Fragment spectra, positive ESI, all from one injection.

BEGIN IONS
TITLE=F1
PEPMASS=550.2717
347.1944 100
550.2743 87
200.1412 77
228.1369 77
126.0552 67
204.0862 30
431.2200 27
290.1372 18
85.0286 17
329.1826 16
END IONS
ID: Neutral losses: C8H13NO5 to 347.1944. RT 34 s.

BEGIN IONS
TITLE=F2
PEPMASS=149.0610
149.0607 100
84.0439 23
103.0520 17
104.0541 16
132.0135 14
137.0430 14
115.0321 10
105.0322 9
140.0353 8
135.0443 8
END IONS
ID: Ion formula C9H9O2+; adduct and structure open. This scan alone may not settle the call. RT 34 s.

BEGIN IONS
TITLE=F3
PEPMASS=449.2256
246.1456 100 C10H20N3O4+
126.0561 27 C6H8NO2+
204.0896 19
449.2260 17 C18H33N4O9+ (precursor)
187.1095 17 C8H15N2O3+
229.1184 12 C10H17N2O4+
212.0907 11
138.0561 11 C7H8NO2+
141.1037 10 C7H13N2O+
205.0949 10 C6H13N4O4+
END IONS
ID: Best ion formula, uncertain: C18H33N4O9+. This scan alone may not settle the call. Estimated probability 0.83. RT 35 s.

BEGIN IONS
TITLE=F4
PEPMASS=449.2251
246.1457 100 C10H20N3O4+
126.0564 26 C6H8NO2+
449.2187 25
212.0933 18 C10H14NO4+
204.0861 17
229.1180 10 C10H17N2O4+
186.0754 9
166.0862 9 C9H12NO2+
247.1474 8
200.1364 7
END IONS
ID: Best ion formula, uncertain: C18H33N4O9+. Estimated probability 0.56. RT 37 s.
Ranked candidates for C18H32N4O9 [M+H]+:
  CC(=O)NC1C(NC(=O)CC(N)C(=O)NC(CC(C)C)C(=O)O)OC(CO)C(O)C1O (in silico), p=6%
  CCC(C)C(NC(=O)C(N)CC(=O)NC1OC(CO)C(O)C(O)C1NC(C)=O)C(=O)O (in silico), p=4%
  other, p=90%

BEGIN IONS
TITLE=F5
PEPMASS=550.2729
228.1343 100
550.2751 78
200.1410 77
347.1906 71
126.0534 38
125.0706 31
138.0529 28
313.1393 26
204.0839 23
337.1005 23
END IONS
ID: Neutral losses: C8H13NO5 to 347.1906. RT 37 s.

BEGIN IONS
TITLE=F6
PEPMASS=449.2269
246.1455 100 C10H20N3O4+
204.0897 42
126.0563 31 C6H8NO2+
229.1218 30
449.2263 28 C18H33N4O9+ (precursor)
166.0846 14
247.1474 14
187.1136 9 C13H15O+
290.1410 9 C16H20NO4+ (C2H13N3O5 lost)
106.0625 8
END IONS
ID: Best ion formula, uncertain: C18H33N4O9+. This scan alone may not settle the call. Estimated probability 0.76. RT 38 s.

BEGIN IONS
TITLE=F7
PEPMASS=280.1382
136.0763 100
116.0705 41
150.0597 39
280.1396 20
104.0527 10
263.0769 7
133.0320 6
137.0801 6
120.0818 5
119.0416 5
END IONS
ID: Tentative formulas, best first: C15H22NO2S+ (score 0.24, explains 62%). Low-mass fragments fit 120.0818 C8H10N+, 116.0705 C5H10NO2+. RT 41 s.

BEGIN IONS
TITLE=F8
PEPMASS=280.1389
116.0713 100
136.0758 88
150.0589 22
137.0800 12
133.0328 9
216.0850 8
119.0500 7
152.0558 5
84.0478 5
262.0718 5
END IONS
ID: Tentative formulas, best first: C15H22NO2S+ (score 0.09, explains 59%); C12H26NO2S2+ (score 0.08, explains 58%). Low-mass fragments fit 116.0713 C5H10NO2+. RT 42 s.

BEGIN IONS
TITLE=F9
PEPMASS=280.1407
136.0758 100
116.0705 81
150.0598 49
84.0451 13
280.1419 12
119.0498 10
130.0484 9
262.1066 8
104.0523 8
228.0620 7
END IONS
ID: Tentative formulas, best first: C12H26NO2S2+ (score 0.10, explains 69%). Low-mass fragments fit 116.0705 C5H10NO2+, 84.0451 C4H6NO+. RT 43 s.

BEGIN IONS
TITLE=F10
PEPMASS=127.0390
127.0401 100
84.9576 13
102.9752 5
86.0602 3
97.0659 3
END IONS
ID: Best ion formula, uncertain: C6H7O3+. This scan alone may not settle the call. RT 45 s.

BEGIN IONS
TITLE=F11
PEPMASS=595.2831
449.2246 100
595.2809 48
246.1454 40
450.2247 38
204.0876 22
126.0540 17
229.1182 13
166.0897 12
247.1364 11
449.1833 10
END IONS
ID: Neutral losses: C6H10O4 to 449.2246. RT 47 s.

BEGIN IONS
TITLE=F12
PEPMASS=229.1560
116.0706 100 C5H10NO2+ (C6H11NO lost)
229.1542 63 C11H21N2O3+ (precursor)
86.0959 40 C5H12N+ (C6H9NO3 lost)
186.9497 15
163.9394 12
181.9506 12
142.9654 9
219.0149 7
123.0780 7 C3H11N2O3+ (C8H10 lost)
178.0559 7
END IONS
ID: C11H21N2O3+; most likely C11H20N2O3 as [M+H]+. No structure assigned. Class: Carboxylic acids and derivatives. Estimated probability 0.79. RT 49 s.
Ranked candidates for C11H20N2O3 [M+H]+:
  H-Ile-Pro-OH, CCC(C)C(N)C(=O)N1CCCC1C(=O)O, p=21%
  Leucylproline, CC(C)CC(N)C(=O)N1CCCC1C(=O)O, p=6%
  other, p=73%

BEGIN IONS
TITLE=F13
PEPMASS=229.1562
229.1552 100 C11H21N2O3+ (precursor)
116.0702 52 C5H10NO2+ (C6H11NO lost)
86.0949 22
151.0185 7
121.0640 6 C8H9O+ (C3H12N2O2 lost)
206.0050 5
152.0133 5
186.9585 5
219.0102 5
116.0469 5
END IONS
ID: C11H21N2O3+; most likely C11H20N2O3 as [M+H]+. No structure assigned. Class: Carboxylic acids and derivatives. This scan alone may not settle the call. Estimated probability 0.93. RT 50 s.
Ranked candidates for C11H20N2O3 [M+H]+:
  H-Ile-Pro-OH, CCC(C)C(N)C(=O)N1CCCC1C(=O)O, p=9%
  Leucylproline, CC(C)CC(N)C(=O)N1CCCC1C(=O)O, p=7%
  other, p=84%

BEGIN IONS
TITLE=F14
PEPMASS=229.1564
229.1564 100 C11H21N2O3+ (precursor)
116.0714 78 C5H10NO2+ (C6H11NO lost)
86.0955 72 C5H12N+ (C6H9NO3 lost)
105.0336 11 C7H5O+ (C4H16N2O2 lost)
149.0574 10
204.9669 9
159.0026 9
181.9568 8
153.0337 8
214.9565 8
END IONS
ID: C11H21N2O3+; most likely C11H20N2O3 as [M+H]+. No structure assigned. Class: Carboxylic acids and derivatives. Estimated probability 0.78. RT 51 s.
Ranked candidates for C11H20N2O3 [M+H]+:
  Leucylproline, CC(C)CC(N)C(=O)N1CCCC1C(=O)O, p=15%
  H-Ile-Pro-OH, CCC(C)C(N)C(=O)N1CCCC1C(=O)O, p=11%
  other, p=74%

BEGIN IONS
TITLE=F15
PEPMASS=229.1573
116.0704 100 C5H10NO2+ (C6H11NO lost)
86.0944 67
229.1550 53 C11H21N2O3+ (precursor)
159.0665 8
205.9621 8
221.9609 8
98.0160 7
121.0676 6
197.0660 6
132.9317 6
END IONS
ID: C11H21N2O3+; most likely C11H20N2O3 as [M+H]+. No structure assigned. Class: Carboxylic acids and derivatives. This scan alone may not settle the call. Estimated probability 0.91. RT 53 s.
Ranked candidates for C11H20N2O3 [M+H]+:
  Leucylproline, CC(C)CC(N)C(=O)N1CCCC1C(=O)O, p=11%
  H-Ile-Pro-OH, CCC(C)C(N)C(=O)N1CCCC1C(=O)O, p=10%
  other, p=79%

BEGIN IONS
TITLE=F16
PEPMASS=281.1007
136.0638 100
281.1002 72 C10H13N6O4+ (precursor)
162.0422 70 C6H4N5O+ (C4H9NO3 lost)
150.0576 20
137.0635 14
120.0641 11
199.2162 11
271.0499 10
261.1239 8
121.0679 8
END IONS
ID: C10H13N6O4+; most likely C10H12N6O4 as [M+H]+. No structure assigned. Estimated probability 0.78. RT 56 s.
Ranked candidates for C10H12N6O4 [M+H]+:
  3-hydroxy-2-(7H-purin-6-ylcarbamoylamino)butanoic acid, CC(O)C(NC(=O)Nc1ncnc2nc[nH]c12)C(=O)O, p=20%
  Nc1ncnc2c1ncn2C1OC(NC=O)C(O)C1O, p=4%
  5-(6-aminopurin-9-yl)-3,4-dihydroxyoxolane-2-carboxamide, NC(=O)C1OC(n2cnc3c(N)ncnc32)C(O)C1O, p=3%
  other, p=73%

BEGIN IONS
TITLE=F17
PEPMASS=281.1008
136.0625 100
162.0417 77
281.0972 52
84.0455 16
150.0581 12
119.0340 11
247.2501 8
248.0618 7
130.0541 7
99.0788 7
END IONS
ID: Low-mass fragments fit 84.0455 C4H6NO+. Often a marker: 84.0455 (glutamate or glutamine fragment); isomers are possible. RT 59 s.

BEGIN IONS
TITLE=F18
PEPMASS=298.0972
136.0636 100
298.1000 33 C11H16N5O3S+ (precursor)
137.0652 17
237.1200 13
177.0176 12
97.0252 11
140.0339 11 C6H6NO3+ (C5H10N4S lost)
125.0449 8 C4H5N4O+ (C7H11NO2S lost)
163.0439 8 C6H11O3S+ (C5H5N5 lost)
221.1193 8
END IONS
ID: [M+H]+ of C11H15N5O3S; a weak lead is 5'-methylthioadenosine, CSCC1OC(n2cnc3c(N)ncnc32)C(O)C1O or something close to it. Class: 5'-deoxyribonucleosides. Estimated probability 0.56. RT 61 s.
Ranked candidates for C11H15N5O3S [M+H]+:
  5'-methylthioadenosine, CSCC1OC(n2cnc3c(N)ncnc32)C(O)C1O, p=34%
  CSC1C(O)C(CO)OC1n1cnc2c(N)ncnc21, p=7%
  CC1(n2cnc3c(N)ncnc32)OC(CO)C(O)C1S, p=6%
  other, p=53%

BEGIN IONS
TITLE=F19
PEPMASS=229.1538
116.0715 100 C5H10NO2+ (C6H11NO lost)
229.1577 75 C11H21N2O3+ (precursor)
86.0955 74 C5H12N+ (C6H9NO3 lost)
195.9977 11
149.9744 8
177.0737 8
198.0901 8
163.9408 7
109.1024 6 C8H13+ (C3H8N2O3 lost)
226.9820 6
END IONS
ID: C11H21N2O3+; most likely C11H20N2O3 as [M+H]+. No structure assigned. Class: Carboxylic acids and derivatives. Estimated probability 0.76. RT 62 s.
Ranked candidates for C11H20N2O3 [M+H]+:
  H-Ile-Pro-OH, CCC(C)C(N)C(=O)N1CCCC1C(=O)O, p=18%
  Leucylproline, CC(C)CC(N)C(=O)N1CCCC1C(=O)O, p=7%
  other, p=75%

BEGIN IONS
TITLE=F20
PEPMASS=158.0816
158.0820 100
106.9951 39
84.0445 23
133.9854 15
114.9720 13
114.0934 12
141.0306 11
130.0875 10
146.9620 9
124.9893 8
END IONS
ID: Ion formula C7H12NO3+; adduct and structure open. This scan alone may not settle the call. RT 63 s.

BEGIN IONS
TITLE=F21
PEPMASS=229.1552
229.1552 100 C11H21N2O3+ (precursor)
116.0708 94 C5H10NO2+ (C6H11NO lost)
86.0966 56 C5H12N+ (C6H9NO3 lost)
204.9694 11
171.0310 9
103.0799 7
204.9325 7
200.1293 7 C10H18NO3+ (CH3N lost)
159.0061 7
205.1392 7
END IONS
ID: C11H21N2O3+; most likely C11H20N2O3 as [M+H]+. No structure assigned. Class: Carboxylic acids and derivatives. This scan alone may not settle the call. Estimated probability 0.93. RT 64 s.
Ranked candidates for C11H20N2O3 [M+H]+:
  H-Ile-Pro-OH, CCC(C)C(N)C(=O)N1CCCC1C(=O)O, p=17%
  Leucylproline, CC(C)CC(N)C(=O)N1CCCC1C(=O)O, p=13%
  other, p=70%

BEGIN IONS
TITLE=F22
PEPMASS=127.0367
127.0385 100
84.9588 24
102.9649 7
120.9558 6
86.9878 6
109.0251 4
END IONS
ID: Likely inorganic or metal-containing ion. This scan alone may not settle the call. Estimated probability 0.74. RT 82 s.

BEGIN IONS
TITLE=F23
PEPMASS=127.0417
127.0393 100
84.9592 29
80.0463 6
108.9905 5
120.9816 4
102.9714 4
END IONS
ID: Likely inorganic or metal-containing ion. This scan alone may not settle the call. Estimated probability 0.72. RT 99 s.

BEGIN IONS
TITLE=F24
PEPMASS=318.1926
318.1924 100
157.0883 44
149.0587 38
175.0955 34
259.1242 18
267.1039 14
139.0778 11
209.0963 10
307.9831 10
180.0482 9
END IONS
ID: Ion formula C15H28NO6+; adduct and structure open. This scan alone may not settle the call. RT 127 s.

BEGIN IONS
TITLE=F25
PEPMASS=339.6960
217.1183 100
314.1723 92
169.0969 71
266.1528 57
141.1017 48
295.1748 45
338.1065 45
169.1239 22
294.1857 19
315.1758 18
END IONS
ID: No annotation. RT 133 s.

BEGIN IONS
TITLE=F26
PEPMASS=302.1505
159.0905 100
132.0851 16
142.1217 15 C8H16NO+ (C8H4N2O2 lost)
130.0686 14
195.1160 12 C15H15+ (CH5N3O3 lost)
256.9890 11
259.1398 10
285.1240 10 C16H17N2O3+ (NH3 lost)
234.0612 10
144.0760 9 C5H10N3O2+ (C11H10O lost)
END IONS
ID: [M+H]+ of C16H19N3O3; a weak lead is trp-pro, NC(Cc1c[nH]c2ccccc12)C(=O)N1CCCC1C(=O)O or something close to it. Class: Carboxylic acids and derivatives. Estimated probability 0.56. RT 139 s.
Ranked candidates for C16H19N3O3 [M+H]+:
  trp-pro, NC(Cc1c[nH]c2ccccc12)C(=O)N1CCCC1C(=O)O, p=24%
  other, p=76%

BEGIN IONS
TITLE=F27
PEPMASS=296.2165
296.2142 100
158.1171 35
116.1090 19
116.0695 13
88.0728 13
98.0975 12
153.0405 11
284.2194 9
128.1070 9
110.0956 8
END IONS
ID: Low-mass fragments fit 116.0695 C5H10NO2+, 98.0975 C6H12N+. RT 140 s.

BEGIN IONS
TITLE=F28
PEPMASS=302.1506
285.1245 100 C16H17N2O3+ (NH3 lost)
159.0928 65 C10H11N2+ (C6H9NO3 lost)
302.1527 55 C16H20N3O3+ (precursor)
114.0547 22 C5H8NO2+ (C11H12N2O lost)
116.0737 21
160.0901 21
170.0629 18
130.0670 17 C9H8N+ (C7H12N2O3 lost)
286.1252 13
202.0260 12
END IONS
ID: Likely trp-pro, NC(Cc1c[nH]c2ccccc12)C(=O)N1CCCC1C(=O)O or a close isomer (C16H19N3O3, [M+H]+). Class: Carboxylic acids and derivatives. Estimated probability 0.76. RT 141 s.
Ranked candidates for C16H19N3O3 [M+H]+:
  trp-pro, NC(Cc1c[nH]c2ccccc12)C(=O)N1CCCC1C(=O)O, p=47%
  NC(Cc1cc2ccccc2[nH]1)C(=O)N1CCCC1C(=O)O, p=4%
  COC(=O)C1(NC(=O)C(N)Cc2c[nH]c3ccccc23)CC1, p=4%
  other, p=45%

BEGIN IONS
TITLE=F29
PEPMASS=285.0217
156.0107 100
285.0222 55 C10H10ClN4O2S+ (precursor)
92.0499 11 C6H6N+ (C4H4ClN3O2S lost)
108.0432 9
158.0085 8
120.0570 8 C6H6N3+ (C4H4ClNO2S lost)
86.0954 7
222.0173 5
129.0494 5
249.1595 5
END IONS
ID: Tentatively Sulfachloropyridazine, Nc1ccc(S(=O)(=O)Nc2ccc(Cl)nn2)cc1 (C10H9ClN4O2S, [M+H]+). Class: Benzene and substituted derivatives. Estimated probability 0.58. RT 151 s.
Ranked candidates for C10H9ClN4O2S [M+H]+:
  Sulfachloropyridazine, Nc1ccc(S(=O)(=O)Nc2ccc(Cl)nn2)cc1, p=58%
  Sulfaclozine, Nc1ccc(S(=O)(=O)Nc2cncc(Cl)n2)cc1, p=33%
  sulfachlorpyrazine, Nc1ccc(S(=O)(=O)Nc2cnc(Cl)cn2)cc1, p=4%
  other, p=5%

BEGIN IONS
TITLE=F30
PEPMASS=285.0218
156.0120 100 C6H6NO2S+ (C4H4ClN3 lost)
285.0232 51 C10H10ClN4O2S+ (precursor)
92.0495 14 C6H6N+ (C4H4ClN3O2S lost)
108.0441 14 C6H6NO+ (C4H4ClN3OS lost)
157.0160 9
110.0597 6 C6H8NO+ (C4H2ClN3OS lost)
130.0166 5 C4H5ClN3+ (C6H5NO2S lost)
158.0083 3
265.1581 2
158.0845 2
END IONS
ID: [M+H]+ of C10H9ClN4O2S, probably Sulfachloropyridazine, Nc1ccc(S(=O)(=O)Nc2ccc(Cl)nn2)cc1. Class: Benzene and substituted derivatives. Estimated probability 0.89. RT 152 s.
Ranked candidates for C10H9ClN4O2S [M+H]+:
  Sulfachloropyridazine, Nc1ccc(S(=O)(=O)Nc2ccc(Cl)nn2)cc1, p=89%
  Sulfaclozine, Nc1ccc(S(=O)(=O)Nc2cncc(Cl)n2)cc1, p=4%
  other, p=7%

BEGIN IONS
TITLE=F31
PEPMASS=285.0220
156.0120 100 C6H6NO2S+ (C4H4ClN3 lost)
285.0232 38 C10H10ClN4O2S+ (precursor)
108.0436 19
92.0487 16 C6H6N+ (C4H4ClN3O2S lost)
157.0161 15
130.0171 12 C4H5ClN3+ (C6H5NO2S lost)
280.0457 8
198.0182 6
233.0746 5
216.0382 4
END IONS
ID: [M+H]+ of C10H9ClN4O2S, probably Sulfachloropyridazine, Nc1ccc(S(=O)(=O)Nc2ccc(Cl)nn2)cc1. Class: Benzene and substituted derivatives. Estimated probability 0.86. RT 154 s.
Ranked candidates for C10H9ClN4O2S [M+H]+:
  Sulfachloropyridazine, Nc1ccc(S(=O)(=O)Nc2ccc(Cl)nn2)cc1, p=86%
  Sulfaclozine, Nc1ccc(S(=O)(=O)Nc2cncc(Cl)n2)cc1, p=4%
  other, p=10%

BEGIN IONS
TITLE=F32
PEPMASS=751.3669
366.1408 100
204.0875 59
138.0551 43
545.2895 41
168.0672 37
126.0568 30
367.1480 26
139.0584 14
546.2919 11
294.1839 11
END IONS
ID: Low-mass fragments fit 126.0568 C6H8NO2+. RT 157 s.

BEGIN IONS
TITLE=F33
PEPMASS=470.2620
339.1637 100
242.1512 46 C11H20N3O3+
101.0686 35
243.1364 30 C11H19N2O4+
183.1168 24 C14H15+
86.0956 22 C5H12N+
260.1589 20 C11H22N3O4+
340.1635 18 C19H22N3O3+ (C7H14O2 lost)
132.1051 17
184.1166 15
END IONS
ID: C26H36N3O5+; most likely C26H35N3O5 as [M+H]+. No structure assigned. This scan alone may not settle the call. Estimated probability 0.86. RT 168 s.
Ranked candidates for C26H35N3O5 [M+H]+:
  COc1cc(C=CC(=O)NCCCCNCCCNC(=O)CCc2ccc(O)cc2)ccc1O (in silico), p=11%
  COc1cc(C=CC(=O)NCCCNCCCCNC(=O)CCc2ccc(O)cc2)ccc1O (in silico), p=6%
  other, p=83%

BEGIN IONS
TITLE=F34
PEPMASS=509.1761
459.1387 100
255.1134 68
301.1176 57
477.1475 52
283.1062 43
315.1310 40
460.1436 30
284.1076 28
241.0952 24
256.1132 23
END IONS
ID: Tentative formulas, best first: C23H29N2O11+ (score 0.37, explains 88%). Neutral losses: CH4O to 477.1475. RT 179 s.

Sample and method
Organism: Homo sapiens
Acquired on: impact
Preparation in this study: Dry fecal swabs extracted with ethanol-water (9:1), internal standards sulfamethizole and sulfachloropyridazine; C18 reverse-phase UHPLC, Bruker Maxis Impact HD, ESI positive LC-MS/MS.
Run details: method: C18 reverse phase, ESI positive, Maxis Impact HD; clinical group: healthy; time: day 0; extract: ethanol-water (9:1); material: feces
Study: Malawi Legume Study
